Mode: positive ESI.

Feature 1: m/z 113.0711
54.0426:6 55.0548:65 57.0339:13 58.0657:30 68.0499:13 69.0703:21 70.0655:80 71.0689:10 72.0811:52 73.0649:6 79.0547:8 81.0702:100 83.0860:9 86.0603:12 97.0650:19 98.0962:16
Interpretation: Tentative composition C5H9N2O+. It comes off at 0.7 min.

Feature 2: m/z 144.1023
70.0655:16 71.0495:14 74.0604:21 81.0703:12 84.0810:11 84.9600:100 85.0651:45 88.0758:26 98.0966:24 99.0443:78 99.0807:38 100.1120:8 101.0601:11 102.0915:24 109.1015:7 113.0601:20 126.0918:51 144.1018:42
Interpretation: Composition C7H14NO2+; not identified further. (p = 0.96). It comes off at 0.8 min.
Assigned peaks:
- 144.1018: C7H14NO2+ precursor
- 126.0918: C7H12NO+ (H2O lost)
- 113.0601: C6H9O2+ (CH5N lost)
- 102.0915: C5H12NO+ (C2H2O lost)
- 101.0601: C5H9O2+ (C2H5N lost)
- 100.1120: C6H14N+ (CO2 lost)
- 99.0807: C6H11O+ (CH3NO lost)
- 99.0443: C5H7O2+ (C2H7N lost)
- 98.0966: C6H12N+ (CH2O2 lost)
- 88.0758: C4H10NO+ (C3H4O lost)
- 85.0651: C5H9O+ (C2H5NO lost)
- 84.0810: C5H10N+ (C2H4O2 lost)
- 81.0703: C6H9+ (CH5NO2 lost)
- 74.0604: C3H8NO+ (C4H6O lost)
- 71.0495: C4H7O+ (C3H7NO lost)
- 70.0655: C4H8N+ (C3H6O2 lost)

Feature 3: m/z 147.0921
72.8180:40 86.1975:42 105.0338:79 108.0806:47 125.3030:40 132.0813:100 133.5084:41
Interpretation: Tentative composition C9H11N2+. A better scan would help confirm this. Some main peaks are unassigned, so the spectrum may be mixed. It comes off at 0.8 min.

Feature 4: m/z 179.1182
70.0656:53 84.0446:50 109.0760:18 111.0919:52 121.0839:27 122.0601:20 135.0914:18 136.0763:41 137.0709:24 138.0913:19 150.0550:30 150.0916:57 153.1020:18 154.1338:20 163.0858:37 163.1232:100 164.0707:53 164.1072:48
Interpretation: Tentative composition C10H15N2O+. Possibly formed in the source. (p = 0.76). It comes off at 0.7 min.
Assigned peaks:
- 153.1020: C8H13N2O+ (C2H2 lost)
- 150.0916: C9H12NO+ (CH3N lost)
- 138.0913: C8H12NO+ (C2H3N lost)
- 137.0709: C7H9N2O+ (C3H6 lost)
- 136.0763: C8H10NO+ (C2H5N lost)
- 135.0914: C8H11N2+ (C2H4O lost)
- 122.0601: C7H8NO+ (C3H7N lost)
- 111.0919: C6H11N2+ (C4H4O lost)
- 109.0760: C6H9N2+ (C4H6O lost)
- 84.0446: C4H6NO+ (C6H9N lost)
- 70.0656: C4H8N+ (C6H7NO lost)

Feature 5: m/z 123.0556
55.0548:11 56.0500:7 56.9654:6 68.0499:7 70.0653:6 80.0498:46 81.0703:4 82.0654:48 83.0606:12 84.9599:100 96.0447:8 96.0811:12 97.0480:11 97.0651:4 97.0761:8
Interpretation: Tentative composition C6H7N2O+. Some main peaks are unassigned, so the spectrum may be mixed. It comes off at 0.8 min.

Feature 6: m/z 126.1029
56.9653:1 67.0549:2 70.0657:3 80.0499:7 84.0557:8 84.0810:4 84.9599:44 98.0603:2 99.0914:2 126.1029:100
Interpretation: Tentative composition C6H12N3+. It comes off at 0.7 min.

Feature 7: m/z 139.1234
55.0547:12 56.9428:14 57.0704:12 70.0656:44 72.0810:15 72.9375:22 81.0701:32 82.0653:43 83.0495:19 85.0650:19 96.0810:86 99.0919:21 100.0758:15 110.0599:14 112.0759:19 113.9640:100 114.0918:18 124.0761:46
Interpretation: Tentative composition C8H15N2+. A better scan would help confirm this. Some main peaks are unassigned, so the spectrum may be mixed. It comes off at 0.8 min.

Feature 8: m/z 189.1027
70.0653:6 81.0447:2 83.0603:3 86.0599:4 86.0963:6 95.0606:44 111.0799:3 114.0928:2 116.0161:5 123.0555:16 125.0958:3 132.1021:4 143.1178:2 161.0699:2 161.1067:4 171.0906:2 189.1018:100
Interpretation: Tentative composition C11H13N2O+. (p = 0.55). It comes off at 0.7 min.
Assigned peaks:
- 189.1018: C11H13N2O+ precursor
- 161.1067: C10H13N2+ (CO lost)
- 123.0555: C6H7N2O+ (C5H6 lost)
- 111.0799: C7H11O+ (C4H2N2 lost)
- 95.0606: C5H7N2+ (C6H6O lost)
- 86.0599: C4H8NO+ (C7H5N lost)
- 83.0603: C4H7N2+ (C7H6O lost)
- 81.0447: C4H5N2+ (C7H8O lost)
- 70.0653: C4H8N+ (C7H5NO lost)

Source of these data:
Organism: Homo sapiens
Mass spectrometer: Q Exactive
Sample: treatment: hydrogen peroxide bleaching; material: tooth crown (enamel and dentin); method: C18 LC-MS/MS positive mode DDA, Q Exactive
Data set: phase 3 300 human teeth samples
MassIVE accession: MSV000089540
